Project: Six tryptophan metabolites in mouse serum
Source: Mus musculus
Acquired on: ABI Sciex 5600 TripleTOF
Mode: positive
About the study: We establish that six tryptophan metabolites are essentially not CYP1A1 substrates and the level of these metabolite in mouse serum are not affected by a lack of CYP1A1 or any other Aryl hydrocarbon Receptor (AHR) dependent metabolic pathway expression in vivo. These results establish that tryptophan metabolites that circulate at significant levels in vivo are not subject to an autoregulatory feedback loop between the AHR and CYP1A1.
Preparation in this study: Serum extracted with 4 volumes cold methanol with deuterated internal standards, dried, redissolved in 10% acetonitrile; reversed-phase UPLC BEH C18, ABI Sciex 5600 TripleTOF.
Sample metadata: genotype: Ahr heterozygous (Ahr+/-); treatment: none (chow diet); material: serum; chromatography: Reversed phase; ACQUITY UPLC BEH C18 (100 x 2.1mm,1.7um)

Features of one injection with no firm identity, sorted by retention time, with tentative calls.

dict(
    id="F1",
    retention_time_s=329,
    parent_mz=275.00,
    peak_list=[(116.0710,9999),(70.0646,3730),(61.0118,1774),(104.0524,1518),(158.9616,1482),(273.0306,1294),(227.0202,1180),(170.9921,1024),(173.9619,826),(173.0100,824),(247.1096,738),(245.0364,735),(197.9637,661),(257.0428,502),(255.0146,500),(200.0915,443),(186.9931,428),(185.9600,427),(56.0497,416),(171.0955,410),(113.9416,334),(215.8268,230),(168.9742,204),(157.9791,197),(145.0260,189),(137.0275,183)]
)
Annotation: Reads as inorganic or metal-containing ion. A better scan would help confirm this. Estimated probability 0.78.

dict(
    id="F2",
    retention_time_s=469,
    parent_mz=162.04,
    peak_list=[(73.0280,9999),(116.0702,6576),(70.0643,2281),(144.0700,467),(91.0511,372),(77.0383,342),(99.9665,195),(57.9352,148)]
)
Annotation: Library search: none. No formula scored well. Small ions: 73.0280 C3H5O2+.

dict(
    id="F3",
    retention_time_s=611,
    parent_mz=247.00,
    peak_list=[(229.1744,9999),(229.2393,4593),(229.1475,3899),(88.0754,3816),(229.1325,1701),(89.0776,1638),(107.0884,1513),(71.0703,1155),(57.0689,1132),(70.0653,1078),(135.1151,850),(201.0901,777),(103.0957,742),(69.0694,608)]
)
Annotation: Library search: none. No formula scored well.

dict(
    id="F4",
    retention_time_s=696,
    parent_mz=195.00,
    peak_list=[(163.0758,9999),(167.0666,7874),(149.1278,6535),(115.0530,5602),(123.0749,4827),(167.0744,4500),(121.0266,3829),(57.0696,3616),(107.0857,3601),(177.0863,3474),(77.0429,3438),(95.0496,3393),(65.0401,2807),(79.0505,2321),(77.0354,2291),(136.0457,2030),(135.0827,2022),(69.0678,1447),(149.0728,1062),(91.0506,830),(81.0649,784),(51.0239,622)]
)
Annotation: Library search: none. No formula scored well.

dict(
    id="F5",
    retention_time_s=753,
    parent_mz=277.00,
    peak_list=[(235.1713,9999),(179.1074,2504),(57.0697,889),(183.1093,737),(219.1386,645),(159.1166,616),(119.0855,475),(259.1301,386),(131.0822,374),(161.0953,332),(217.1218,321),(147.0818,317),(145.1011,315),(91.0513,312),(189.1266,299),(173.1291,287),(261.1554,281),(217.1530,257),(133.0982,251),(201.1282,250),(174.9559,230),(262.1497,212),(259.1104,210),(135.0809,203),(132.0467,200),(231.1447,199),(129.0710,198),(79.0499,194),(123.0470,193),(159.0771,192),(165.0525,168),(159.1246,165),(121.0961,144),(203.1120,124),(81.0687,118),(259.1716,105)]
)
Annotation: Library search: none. No formula scored well. Small ions: 57.0697 C4H9+.

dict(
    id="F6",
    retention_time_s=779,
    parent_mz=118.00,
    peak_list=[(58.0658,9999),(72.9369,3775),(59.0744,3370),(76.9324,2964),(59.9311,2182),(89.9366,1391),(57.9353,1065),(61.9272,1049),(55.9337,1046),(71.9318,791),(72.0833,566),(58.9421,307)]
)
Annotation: Reads as inorganic or metal-containing ion. A better scan would help confirm this. Estimated probability 0.78.

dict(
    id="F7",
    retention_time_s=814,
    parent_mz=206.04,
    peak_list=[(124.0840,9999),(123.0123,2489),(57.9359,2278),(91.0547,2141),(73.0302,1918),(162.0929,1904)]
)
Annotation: Reads as inorganic or metal-containing ion. A better scan would help confirm this. Estimated probability 0.78.

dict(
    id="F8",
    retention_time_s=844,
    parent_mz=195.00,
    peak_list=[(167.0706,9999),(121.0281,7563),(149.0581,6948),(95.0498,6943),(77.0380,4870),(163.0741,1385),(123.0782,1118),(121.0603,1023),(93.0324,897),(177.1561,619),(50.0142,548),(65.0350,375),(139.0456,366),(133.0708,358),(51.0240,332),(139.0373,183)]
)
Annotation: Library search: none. No formula scored well. Small ions: 121.0281 C7H5O2+.

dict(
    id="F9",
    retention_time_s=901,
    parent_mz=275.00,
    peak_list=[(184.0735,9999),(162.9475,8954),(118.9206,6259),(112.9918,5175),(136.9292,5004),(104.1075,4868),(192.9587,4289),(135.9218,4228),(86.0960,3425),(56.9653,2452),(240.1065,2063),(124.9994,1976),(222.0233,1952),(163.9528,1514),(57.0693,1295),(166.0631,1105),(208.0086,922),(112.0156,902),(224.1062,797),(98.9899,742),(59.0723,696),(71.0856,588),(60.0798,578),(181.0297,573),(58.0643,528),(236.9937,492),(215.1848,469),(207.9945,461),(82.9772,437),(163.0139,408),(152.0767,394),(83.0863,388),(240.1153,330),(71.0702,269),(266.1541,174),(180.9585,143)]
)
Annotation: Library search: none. No formula scored well. Small ions: 71.0856 C5H11+.

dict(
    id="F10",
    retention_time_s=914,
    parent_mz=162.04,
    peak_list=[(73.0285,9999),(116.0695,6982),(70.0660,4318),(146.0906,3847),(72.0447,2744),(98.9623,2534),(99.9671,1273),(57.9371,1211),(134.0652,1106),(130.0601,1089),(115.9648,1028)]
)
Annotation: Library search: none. No formula scored well. Small ions: 73.0285 C3H5O2+, 72.0447 C3H6NO+.
